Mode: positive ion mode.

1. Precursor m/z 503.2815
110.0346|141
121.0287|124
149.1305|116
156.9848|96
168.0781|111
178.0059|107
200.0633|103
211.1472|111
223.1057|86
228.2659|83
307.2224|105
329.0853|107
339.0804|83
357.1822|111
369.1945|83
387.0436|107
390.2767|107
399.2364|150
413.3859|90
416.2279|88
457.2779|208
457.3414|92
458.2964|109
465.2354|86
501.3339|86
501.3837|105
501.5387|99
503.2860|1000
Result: Losses from the precursor: CH2O2 to 457.2779. tR 12.0 min.

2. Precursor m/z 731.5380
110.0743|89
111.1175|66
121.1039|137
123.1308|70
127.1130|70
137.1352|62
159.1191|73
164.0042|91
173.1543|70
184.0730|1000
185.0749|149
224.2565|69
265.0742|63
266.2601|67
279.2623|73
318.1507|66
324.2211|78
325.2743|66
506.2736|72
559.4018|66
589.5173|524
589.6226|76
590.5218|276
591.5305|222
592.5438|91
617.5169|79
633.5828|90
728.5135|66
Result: Ion formula probably C40H77NO8P+. The selected precursor is its M+1 isotope peak. tR 10.5 min.

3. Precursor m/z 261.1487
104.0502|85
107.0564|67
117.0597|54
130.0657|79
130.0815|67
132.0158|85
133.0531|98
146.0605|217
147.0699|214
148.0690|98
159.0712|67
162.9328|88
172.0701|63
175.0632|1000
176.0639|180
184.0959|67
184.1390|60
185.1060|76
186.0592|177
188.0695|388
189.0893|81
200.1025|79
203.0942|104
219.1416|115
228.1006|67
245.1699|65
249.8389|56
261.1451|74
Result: Ion formula probably C16H21O3+. Much of the strong signal is not assigned to this ion. tR 9.8 min.

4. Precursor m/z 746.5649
89.0584|106
95.0850|88 <C7H11+>
161.1314|71 <C12H17+>
175.1400|83
184.0735|1000 <C5H15NO4P+>
185.0772|206
204.0844|84
247.2382|88
265.2542|91 <C18H33O+>
266.1043|70 <C13H16NO5+>
267.2661|120 <C18H35O+>
308.2896|80
310.3062|70
325.2813|69
338.2135|95 <C22H28NO2+>
363.0822|78
405.2299|69
566.4193|83 <C29H61NO7P+>
576.4885|80
601.5231|73 <C39H69O4+>
603.5346|223 <C39H71O4+>
604.5372|202
605.5497|588 <C39H73O4+>
606.5561|196 <C35H77NO4P+>
607.5619|140
689.6345|70
744.4703|98
746.5597|87
Result: Ion formula probably C41H81NO8P+. Class: Glycerophospholipids. tR 9.4 min.

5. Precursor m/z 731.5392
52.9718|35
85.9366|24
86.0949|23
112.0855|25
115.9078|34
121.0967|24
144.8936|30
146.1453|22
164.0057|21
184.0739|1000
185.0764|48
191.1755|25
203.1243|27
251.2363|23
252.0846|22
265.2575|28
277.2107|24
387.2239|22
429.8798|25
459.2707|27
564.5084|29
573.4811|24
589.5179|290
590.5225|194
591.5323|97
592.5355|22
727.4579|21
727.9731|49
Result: Ion formula probably C40H77NO8P+. The selected precursor is its M+1 isotope peak. tR 10.0 min.

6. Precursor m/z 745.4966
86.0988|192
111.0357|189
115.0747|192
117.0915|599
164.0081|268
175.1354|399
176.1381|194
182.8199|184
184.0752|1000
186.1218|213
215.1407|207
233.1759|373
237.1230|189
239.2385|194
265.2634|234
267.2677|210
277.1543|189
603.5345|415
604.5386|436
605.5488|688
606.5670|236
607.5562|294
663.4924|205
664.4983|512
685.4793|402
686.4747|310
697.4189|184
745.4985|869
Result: Losses from the precursor: C2H4O2 to 685.4793. tR 9.6 min.

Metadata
Organism listed for the study: Homo sapiens
Instrument: maXis
Preparation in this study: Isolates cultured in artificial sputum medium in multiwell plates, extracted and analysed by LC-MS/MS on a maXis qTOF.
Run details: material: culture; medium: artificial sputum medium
Dataset: CF Strains ASM Media
Accession: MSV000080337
